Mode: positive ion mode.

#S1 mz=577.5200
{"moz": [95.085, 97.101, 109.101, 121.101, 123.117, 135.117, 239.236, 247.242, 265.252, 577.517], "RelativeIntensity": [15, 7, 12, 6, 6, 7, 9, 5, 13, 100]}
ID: Fragments with one fitting formula: 135.117 C10H15+, 123.117 C9H15+, 121.101 C9H13+, 109.101 C8H13+, 97.101 C7H13+, 95.085 C7H11+. It comes off at 28.5 min.

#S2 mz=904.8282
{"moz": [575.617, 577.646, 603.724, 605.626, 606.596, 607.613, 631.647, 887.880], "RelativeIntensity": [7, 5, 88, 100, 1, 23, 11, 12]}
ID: Ion formula C57H110NO6+; adduct and structure open. A better scan would help confirm this. It comes off at 28.5 min.

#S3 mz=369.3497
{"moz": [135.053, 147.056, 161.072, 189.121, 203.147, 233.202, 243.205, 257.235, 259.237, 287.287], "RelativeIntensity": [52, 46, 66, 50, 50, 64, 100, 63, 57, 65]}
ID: Ion formula C27H45+; adduct and structure open. A better scan would help confirm this. Much of the strong signal is not assigned to this ion. It comes off at 28.5 min.

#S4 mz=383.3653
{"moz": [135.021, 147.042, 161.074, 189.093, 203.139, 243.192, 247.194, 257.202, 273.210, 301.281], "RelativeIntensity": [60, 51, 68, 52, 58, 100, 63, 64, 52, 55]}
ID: Ion formula C28H47+; adduct and structure open. A better scan would help confirm this. Much of the strong signal is not assigned to this ion. It comes off at 28.6 min.

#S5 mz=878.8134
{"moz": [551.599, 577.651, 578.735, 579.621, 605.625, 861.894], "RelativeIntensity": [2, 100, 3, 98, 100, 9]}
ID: Ion formula probably C55H108NO6+. A better scan would help confirm this. It comes off at 28.6 min.

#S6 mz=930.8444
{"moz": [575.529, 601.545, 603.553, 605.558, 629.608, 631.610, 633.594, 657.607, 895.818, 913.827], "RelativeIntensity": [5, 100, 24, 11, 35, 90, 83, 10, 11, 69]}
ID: Ion formula probably C59H112NO6+. It comes off at 28.6 min.

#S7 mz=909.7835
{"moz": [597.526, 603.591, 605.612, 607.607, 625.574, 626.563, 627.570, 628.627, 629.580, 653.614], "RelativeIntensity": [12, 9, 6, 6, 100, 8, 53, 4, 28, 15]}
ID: C57H106NaO6+; most likely C57H106O6 as [M+Na]+. No structure assigned. Class: Glycerolipids. A better scan would help confirm this. Estimated probability 0.92. It comes off at 28.6 min.
Fragment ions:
- 625.574 C39H77O5+
- 627.570 C42H75O3+

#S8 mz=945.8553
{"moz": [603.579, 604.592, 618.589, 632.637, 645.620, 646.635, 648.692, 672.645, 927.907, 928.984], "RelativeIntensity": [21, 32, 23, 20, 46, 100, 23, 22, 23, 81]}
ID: Ion formula probably C59H113N2O6+. This ion alone may not settle the call. It comes off at 28.6 min.

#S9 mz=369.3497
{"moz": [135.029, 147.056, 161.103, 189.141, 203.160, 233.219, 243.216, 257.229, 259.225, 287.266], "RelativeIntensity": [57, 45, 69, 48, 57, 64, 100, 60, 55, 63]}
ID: Ion formula C27H45+; adduct and structure open. A better scan would help confirm this. Much of the strong signal is not assigned to this ion. It comes off at 28.7 min.

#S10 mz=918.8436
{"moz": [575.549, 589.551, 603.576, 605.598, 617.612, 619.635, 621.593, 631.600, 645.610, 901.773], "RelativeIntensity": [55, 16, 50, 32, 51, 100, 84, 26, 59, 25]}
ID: Ion formula probably C58H112NO6+. It comes off at 28.8 min.

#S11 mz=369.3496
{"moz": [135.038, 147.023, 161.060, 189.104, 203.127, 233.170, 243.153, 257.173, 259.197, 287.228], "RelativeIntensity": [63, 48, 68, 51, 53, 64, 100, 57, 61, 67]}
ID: Ion formula C27H45+; adduct and structure open. A better scan would help confirm this. Much of the strong signal is not assigned to this ion. It comes off at 28.9 min.

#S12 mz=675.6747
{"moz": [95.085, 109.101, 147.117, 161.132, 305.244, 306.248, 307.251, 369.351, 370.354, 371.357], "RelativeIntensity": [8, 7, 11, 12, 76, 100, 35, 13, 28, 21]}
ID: Fragments with one fitting formula: 161.132 C12H17+, 147.117 C11H15+, 109.101 C8H13+, 95.085 C7H11+. It comes off at 28.9 min.

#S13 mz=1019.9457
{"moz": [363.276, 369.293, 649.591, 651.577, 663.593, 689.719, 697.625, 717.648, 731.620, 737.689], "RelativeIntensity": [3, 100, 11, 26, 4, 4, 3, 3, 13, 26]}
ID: Ion formula probably C72H123O2+. A better scan would help confirm this. Much of the strong signal is not assigned to this ion. It comes off at 29.0 min.

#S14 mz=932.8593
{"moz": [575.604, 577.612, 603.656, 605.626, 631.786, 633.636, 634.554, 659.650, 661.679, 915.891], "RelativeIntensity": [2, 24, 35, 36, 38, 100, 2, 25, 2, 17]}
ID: Ion formula probably C59H114NO6+. It comes off at 29.0 min.

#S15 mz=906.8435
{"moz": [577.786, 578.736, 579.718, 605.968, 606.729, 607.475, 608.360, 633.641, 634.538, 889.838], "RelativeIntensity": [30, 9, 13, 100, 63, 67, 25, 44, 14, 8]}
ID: Ion formula probably C57H112NO6+. Much of the strong signal is not assigned to this ion. It comes off at 29.0 min.

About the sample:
Organism or sample type: Homo sapiens
MS platform: LTQ Velos ETD
Run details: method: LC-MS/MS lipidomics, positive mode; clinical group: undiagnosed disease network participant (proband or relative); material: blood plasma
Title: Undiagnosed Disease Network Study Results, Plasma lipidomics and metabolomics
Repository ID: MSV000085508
